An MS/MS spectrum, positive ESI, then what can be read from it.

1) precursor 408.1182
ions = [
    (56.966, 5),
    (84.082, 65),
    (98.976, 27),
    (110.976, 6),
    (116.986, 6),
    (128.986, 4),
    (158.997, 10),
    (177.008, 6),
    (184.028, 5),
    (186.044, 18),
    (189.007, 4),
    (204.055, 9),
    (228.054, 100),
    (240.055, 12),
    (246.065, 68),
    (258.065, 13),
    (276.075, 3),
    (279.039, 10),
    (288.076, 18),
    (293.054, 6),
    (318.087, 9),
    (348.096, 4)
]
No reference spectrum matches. No formula scored well. Precursor loses C6H10O5 to 246.065, C6H12O6 to 228.054. Fragments with one fitting formula: 84.082 C5H10N+. Possible markers: 84.082 (lysine or pipecolate immonium). CE 27.5.

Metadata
Species named by the depositors: Zanthoxylum armatum
Mass spectrometer: Q Exactive
Study: Reference metabolome of Zanthoxylum armatum, several tissues, redundant spectra removed
